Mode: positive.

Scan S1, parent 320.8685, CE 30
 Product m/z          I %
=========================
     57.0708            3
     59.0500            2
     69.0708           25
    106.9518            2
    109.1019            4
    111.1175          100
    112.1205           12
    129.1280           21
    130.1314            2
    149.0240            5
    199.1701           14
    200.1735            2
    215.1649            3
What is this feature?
No formula scored well. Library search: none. The spectrum may be mixed. Elutes at 1171 s.

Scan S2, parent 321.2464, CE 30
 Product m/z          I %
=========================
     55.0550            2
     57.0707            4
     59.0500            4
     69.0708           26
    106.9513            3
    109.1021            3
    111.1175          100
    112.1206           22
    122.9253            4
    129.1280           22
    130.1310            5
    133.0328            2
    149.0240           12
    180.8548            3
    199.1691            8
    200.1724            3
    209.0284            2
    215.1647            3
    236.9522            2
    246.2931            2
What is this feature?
C16H34NO5+; most likely C16H30O5 as [M+NH4]+. No structure assigned. What was isolated is the M+1 isotope of that ion. Estimated probability 0.87. Elutes at 1173 s.

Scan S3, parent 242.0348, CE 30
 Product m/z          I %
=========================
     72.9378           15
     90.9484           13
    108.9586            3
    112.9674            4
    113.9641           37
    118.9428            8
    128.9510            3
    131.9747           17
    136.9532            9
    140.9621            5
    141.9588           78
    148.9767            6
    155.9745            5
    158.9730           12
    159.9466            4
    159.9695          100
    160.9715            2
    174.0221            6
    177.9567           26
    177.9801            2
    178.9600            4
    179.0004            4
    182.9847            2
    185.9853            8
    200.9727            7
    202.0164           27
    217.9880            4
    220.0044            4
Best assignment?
Likely inorganic or metal-containing ion. Estimated probability 0.80. Elutes at 1174 s.

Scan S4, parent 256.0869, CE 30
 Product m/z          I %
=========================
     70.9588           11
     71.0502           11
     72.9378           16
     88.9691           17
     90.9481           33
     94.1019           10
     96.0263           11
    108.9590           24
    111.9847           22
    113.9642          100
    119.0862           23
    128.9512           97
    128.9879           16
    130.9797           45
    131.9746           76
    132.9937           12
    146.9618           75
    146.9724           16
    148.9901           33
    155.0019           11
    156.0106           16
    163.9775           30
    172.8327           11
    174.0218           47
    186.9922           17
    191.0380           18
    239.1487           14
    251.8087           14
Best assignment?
Likely iron adduct ion: FeC10H20N2O2+. Estimated probability 0.95. Elutes at 1182 s.

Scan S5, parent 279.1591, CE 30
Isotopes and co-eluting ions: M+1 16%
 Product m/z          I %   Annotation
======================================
     57.0708            6      C4H9+
    135.9456            5
    149.0237          100    C8H5O3+
    150.0270            8
    153.9564            5
    167.0347            2
    179.0003            3
    191.0707            3
    209.0814            4
Identity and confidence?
[M+H]+ of C16H22O4; a weak lead is Dibutyl phthalate, CCCCOC(=O)c1ccccc1C(=O)OCCCC or something close to it. Class: Benzene and substituted derivatives. Estimated probability 0.54. Elutes at 1184 s.
Possible structures for C16H22O4 [M+H]+ (probability): Dibutyl phthalate, CCCCOC(=O)c1ccccc1C(=O)OCCCC, p=54%; Diisobutyl phthalate, CC(C)COC(=O)c1ccccc1C(=O)OCC(C)C, p=11%; other, p=35%

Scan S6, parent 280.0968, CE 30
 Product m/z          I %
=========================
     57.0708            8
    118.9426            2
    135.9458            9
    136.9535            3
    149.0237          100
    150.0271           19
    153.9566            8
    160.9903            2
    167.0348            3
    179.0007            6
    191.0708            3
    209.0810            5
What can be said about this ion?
Tentative formulas, best first: C17H14NO3+, score 0.56. If right, neutral C17H13NO3, [M+H]+. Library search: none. The spectrum may be mixed. Elutes at 1187 s.

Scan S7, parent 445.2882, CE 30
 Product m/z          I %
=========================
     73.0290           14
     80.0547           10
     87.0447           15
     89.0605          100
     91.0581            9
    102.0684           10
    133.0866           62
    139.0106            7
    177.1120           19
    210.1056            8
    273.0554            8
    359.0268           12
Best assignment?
No formula scored well. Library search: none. Elutes at 1190 s.

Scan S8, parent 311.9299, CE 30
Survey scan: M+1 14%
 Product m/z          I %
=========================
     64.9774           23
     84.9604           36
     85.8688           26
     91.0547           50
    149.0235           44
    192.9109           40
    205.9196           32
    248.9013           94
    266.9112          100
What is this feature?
Likely inorganic or metal-containing ion. Estimated probability 0.80. Elutes at 1196 s.

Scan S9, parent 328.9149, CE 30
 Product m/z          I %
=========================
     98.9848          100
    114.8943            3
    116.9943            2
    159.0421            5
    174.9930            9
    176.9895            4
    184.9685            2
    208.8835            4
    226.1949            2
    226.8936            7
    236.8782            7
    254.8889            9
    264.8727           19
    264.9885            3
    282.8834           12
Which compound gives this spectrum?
Likely inorganic or metal-containing ion. Estimated probability 0.80. The spectrum may be mixed. Elutes at 1203 s.

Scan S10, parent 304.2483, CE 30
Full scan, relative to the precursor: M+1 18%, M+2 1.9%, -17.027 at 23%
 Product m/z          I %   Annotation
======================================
     69.0707           29      C5H9+
     71.0500            2
    111.1175          100     C8H15+
    112.1207            9
    199.1697            7  C12H23O2+
Annotation?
[M+NH4]+ of C16H30O4, probably 2,2,4-Trimethyl-1,3-pentadienol diisobutyrate, CC(C)C(=O)OCC(C)(C)C(OC(=O)C(C)C)C(C)C. Class: Carboxylic acids and derivatives. Estimated probability 0.87. Elutes at 1204 s.
Possible structures for C16H30O4 [M+NH4]+ (probability): 2,2,4-Trimethyl-1,3-pentadienol diisobutyrate, CC(C)C(=O)OCC(C)(C)C(OC(=O)C(C)C)C(C)C, p=87%; (3-butanoyloxy-2,2,4-trimethylpentyl) butanoate, CCCC(=O)OCC(C)(C)C(OC(=O)CCC)C(C)C, p=4%; other, p=9%

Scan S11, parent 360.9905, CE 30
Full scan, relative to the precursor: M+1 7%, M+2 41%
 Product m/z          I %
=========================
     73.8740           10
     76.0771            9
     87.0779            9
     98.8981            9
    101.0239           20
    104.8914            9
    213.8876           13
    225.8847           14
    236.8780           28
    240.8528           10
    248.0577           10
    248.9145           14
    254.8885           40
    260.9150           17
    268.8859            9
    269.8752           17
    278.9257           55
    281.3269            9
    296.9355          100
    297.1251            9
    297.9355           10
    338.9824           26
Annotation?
Likely inorganic or metal-containing ion. Estimated probability 0.80. Elutes at 1209 s.

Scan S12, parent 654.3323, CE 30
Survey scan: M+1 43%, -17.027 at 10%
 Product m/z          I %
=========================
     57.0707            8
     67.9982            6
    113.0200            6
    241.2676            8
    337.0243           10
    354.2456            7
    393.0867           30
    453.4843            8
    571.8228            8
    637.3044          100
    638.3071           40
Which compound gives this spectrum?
Best ion formula, uncertain: C33H54NO8P2+. Elutes at 1215 s.

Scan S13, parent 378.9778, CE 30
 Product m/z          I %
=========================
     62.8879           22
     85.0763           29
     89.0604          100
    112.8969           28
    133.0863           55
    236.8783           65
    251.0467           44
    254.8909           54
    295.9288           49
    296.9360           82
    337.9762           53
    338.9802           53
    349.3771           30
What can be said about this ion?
Likely inorganic or metal-containing ion. Estimated probability 0.80. The spectrum may be mixed. Elutes at 1215 s.

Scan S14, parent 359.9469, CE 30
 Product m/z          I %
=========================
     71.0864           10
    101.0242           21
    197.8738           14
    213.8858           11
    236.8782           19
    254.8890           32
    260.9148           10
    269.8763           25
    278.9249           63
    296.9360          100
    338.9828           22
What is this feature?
Likely inorganic or metal-containing ion. Estimated probability 0.80. Elutes at 1216 s.

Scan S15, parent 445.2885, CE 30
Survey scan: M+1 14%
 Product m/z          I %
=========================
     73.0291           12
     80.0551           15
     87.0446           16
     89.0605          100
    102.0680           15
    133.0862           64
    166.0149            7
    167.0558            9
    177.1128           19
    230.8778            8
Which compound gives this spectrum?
No formula scored well. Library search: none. Elutes at 1217 s.

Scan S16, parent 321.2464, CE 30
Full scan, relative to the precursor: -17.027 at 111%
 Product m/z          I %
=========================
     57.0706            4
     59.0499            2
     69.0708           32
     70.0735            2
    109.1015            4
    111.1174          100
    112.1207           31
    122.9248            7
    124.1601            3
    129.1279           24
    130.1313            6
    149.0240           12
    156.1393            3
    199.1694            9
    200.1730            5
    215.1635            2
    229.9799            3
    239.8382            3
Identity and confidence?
C16H34NO5+; most likely C16H30O5 as [M+NH4]+. No structure assigned. What was isolated is the M+1 isotope of that ion. Estimated probability 0.85. Elutes at 1217 s.

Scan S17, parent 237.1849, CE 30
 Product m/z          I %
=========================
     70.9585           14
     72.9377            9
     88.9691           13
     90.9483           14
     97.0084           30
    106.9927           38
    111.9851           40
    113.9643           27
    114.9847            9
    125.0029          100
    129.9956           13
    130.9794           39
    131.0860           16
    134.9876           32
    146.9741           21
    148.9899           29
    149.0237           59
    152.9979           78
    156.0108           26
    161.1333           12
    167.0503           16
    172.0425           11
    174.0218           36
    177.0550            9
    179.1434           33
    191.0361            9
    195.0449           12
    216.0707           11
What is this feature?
Best ion formula, uncertain: C15H25O2+. This spectrum alone may not be enough to confirm it. Some main peaks are unassigned, so the spectrum may be mixed. The spectrum may be mixed. Elutes at 1219 s.

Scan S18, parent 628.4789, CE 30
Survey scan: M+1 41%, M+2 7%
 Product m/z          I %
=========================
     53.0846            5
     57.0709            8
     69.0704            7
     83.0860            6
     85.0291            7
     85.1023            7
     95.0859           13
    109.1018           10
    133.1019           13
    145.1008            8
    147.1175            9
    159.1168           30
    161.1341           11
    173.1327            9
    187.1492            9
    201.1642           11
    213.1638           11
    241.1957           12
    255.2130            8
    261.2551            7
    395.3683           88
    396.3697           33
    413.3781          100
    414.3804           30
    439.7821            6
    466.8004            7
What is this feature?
No formula scored well. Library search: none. Elutes at 1222 s.

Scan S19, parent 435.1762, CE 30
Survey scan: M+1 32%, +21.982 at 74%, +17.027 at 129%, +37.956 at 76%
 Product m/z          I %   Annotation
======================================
     57.0343           29     C3H5O+
     75.0447           36    C3H7O2+
     93.0554          100    C3H9O3+
    101.0646           18
    132.0447           24    C8H6NO+
    160.1231           12
    346.7665           14
    409.1864           14
Best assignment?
Best ion formula, uncertain: C21H27N2O8+. Another ion of the same compound would help confirm this. Estimated probability 0.69. Elutes at 1230 s.

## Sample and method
Organism listed for the study: Reticulitermes speratus
Acquired on: Q Exactive
Run details: organism: Reticulitermes speratus; tissue: King food; isolate: KF_MT548
Repository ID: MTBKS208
